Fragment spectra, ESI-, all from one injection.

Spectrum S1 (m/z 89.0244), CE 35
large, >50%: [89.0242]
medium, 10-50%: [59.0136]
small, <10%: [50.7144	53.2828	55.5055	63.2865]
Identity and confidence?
Ion C3H5O3-, likely [M-H]- of C3H6O3; structure open. This scan alone may not settle the call. (p = 0.90). Retention time: 9.8 min.
Ranked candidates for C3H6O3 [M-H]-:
  32% Dihydroxyacetone, O=C(CO)CO
  9% 2-methyloxirane-2,3-diol, CC1(O)OC1O
  8% 3-hydroxypropionic acid, O=C(O)CCO
  7% Methoxyacetic acid, COCC(=O)O
  44% other
Peak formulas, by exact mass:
  89.0242 C3H5O3- (precursor)
  59.0136 C2H3O2- (loss of CH2O)

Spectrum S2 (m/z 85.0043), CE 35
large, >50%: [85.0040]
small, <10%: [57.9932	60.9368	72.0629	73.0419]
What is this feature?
Ion C2HN2O2-, likely [M-H]- of C2H2N2O2; structure open. Retention time: 9.8 min.

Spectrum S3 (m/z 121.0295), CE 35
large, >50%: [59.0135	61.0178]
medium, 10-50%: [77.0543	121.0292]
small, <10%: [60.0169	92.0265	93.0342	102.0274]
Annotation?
Ion C7H5O2-, likely [M-H]- of C7H6O2; structure open. Retention time: 9.8 min.

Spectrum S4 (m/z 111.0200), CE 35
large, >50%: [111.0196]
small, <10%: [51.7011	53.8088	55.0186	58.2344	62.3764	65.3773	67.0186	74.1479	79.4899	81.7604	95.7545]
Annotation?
Ion formula C4H3N2O2-; adduct and structure open. This scan alone may not settle the call. Retention time: 9.8 min.

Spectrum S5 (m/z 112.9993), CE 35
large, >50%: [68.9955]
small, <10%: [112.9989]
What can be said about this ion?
Ion formula probably C3HN2O3-. This scan alone may not settle the call. Much of the strong signal is not assigned to this ion. The spectrum may be mixed. Retention time: 9.8 min.

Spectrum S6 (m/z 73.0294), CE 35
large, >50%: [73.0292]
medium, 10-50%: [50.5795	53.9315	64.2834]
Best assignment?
Ion formula C3H5O2-; adduct and structure open. May be an in-source fragment. Retention time: 9.8 min.

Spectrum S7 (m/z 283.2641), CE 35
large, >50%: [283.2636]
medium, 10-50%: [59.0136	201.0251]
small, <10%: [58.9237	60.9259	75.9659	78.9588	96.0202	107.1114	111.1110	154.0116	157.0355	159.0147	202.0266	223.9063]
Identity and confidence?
Ion formula probably C18H35O2-. This scan alone may not settle the call. Retention time: 9.8 min.

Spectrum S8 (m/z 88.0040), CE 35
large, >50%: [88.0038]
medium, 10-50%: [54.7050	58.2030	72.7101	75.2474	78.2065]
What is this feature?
Ion formula probably C2H2NO3-. This scan alone may not settle the call. Retention time: 9.9 min.

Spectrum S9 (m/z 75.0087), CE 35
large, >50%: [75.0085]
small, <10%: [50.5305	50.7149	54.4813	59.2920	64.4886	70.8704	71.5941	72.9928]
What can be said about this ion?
Ion formula C2H3O3-; adduct and structure open. This scan alone may not settle the call. Retention time: 9.9 min.

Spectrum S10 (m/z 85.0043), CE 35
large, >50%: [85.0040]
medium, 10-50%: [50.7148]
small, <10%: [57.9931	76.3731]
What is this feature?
Ion formula C2HN2O2-; adduct and structure open. This scan alone may not settle the call. Retention time: 9.9 min.

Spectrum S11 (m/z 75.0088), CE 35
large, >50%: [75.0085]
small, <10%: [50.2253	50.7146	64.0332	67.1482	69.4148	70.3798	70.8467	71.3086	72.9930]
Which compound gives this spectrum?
Ion formula C2H3O3-; adduct and structure open. This scan alone may not settle the call. Retention time: 9.9 min.

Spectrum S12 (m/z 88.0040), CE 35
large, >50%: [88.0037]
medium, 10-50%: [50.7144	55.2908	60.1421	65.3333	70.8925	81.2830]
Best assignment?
Ion formula C2H2NO3-; adduct and structure open. This scan alone may not settle the call. Retention time: 10.0 min.

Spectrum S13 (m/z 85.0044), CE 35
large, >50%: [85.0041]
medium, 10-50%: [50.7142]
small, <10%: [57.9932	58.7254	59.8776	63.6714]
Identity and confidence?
Ion formula C2HN2O2-; adduct and structure open. This scan alone may not settle the call. Retention time: 10.0 min.

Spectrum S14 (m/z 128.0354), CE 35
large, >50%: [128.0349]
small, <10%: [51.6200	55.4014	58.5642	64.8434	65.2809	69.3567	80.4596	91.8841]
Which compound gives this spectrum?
Ion formula C5H6NO3-; adduct and structure open. This scan alone may not settle the call. Retention time: 10.0 min.

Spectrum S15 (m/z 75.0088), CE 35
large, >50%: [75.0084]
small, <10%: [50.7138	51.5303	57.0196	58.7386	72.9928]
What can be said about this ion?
Ion formula C2H3O3-; adduct and structure open. This scan alone may not settle the call. Retention time: 10.0 min.

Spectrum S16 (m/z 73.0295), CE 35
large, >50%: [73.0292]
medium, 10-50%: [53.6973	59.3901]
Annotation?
Ion formula C3H5O2-; adduct and structure open. May be an in-source fragment. Retention time: 10.0 min.

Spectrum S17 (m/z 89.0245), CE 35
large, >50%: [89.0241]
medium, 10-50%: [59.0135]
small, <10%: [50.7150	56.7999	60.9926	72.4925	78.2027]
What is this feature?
Ion C3H5O3-, likely [M-H]- of C3H6O3; structure open. (p = 0.98). Retention time: 10.0 min.
Ranked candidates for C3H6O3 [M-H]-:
  26% 3-hydroxypropionic acid, O=C(O)CCO
  6% oxetane-2,2-diol, OC1(O)CCO1
  4% Glyceraldehyde, O=CC(O)CO
  3% 3-(hydroxymethyl)oxiran-2-ol, OCC1OC1O
  3% 2-(hydroxymethyl)oxiran-2-ol, OCC1(O)CO1
  58% other
Peak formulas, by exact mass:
  89.0241 C3H5O3- (precursor)
  60.9926 CHO3- (loss of C2H4)
  59.0135 C2H3O2- (loss of CH2O)

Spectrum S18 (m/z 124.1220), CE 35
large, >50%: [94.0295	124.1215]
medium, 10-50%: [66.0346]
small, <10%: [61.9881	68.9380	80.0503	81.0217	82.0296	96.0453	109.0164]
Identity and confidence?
No confident formula. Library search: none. The spectrum may be mixed. Retention time: 10.0 min.

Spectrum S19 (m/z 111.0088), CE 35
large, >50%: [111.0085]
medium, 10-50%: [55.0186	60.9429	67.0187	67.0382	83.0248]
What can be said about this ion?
Ion C5H3O3-, likely [M-H]- of C5H4O3; structure open. (p = 0.82) The spectrum may be mixed. Retention time: 10.1 min.
Ranked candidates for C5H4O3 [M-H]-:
  14% 5-oxo-2H-furan-3-carbaldehyde, O=CC1=CC(=O)OC1
  11% 3-Furoic acid, O=C(O)c1ccoc1
  6% 2,5-dimethylidene-1,3-dioxolan-4-one, C=c1oc(=C)c(=O)o1
  69% other
Peak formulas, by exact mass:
  111.0085 C5H3O3- (precursor)
  67.0187 C4H3O- (loss of CO2)
  55.0186 C3H3O- (loss of C2O2)

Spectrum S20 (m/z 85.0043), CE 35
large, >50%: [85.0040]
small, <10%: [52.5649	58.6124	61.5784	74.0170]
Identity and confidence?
Ion formula C2HN2O2-; adduct and structure open. This scan alone may not settle the call. Retention time: 10.1 min.

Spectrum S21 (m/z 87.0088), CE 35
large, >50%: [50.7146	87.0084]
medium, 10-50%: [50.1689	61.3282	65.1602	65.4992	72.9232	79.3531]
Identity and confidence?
Ion formula C3H3O3-; adduct and structure open. This scan alone may not settle the call. Much of the strong signal is not assigned to this ion. Retention time: 10.1 min.

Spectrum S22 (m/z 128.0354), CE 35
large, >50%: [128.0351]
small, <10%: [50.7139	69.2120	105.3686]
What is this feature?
Ion formula C5H6NO3-; adduct and structure open. This scan alone may not settle the call. Retention time: 10.1 min.

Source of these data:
Organism or sample type: Homo sapiens
Mass spectrometer: Thermo Orbitrap Fusion Lumos Tribrid
Clinical group: leukemia
Method: HILIC negative mode
Material: pre-infusion CD19 CAR-T cells
Sample: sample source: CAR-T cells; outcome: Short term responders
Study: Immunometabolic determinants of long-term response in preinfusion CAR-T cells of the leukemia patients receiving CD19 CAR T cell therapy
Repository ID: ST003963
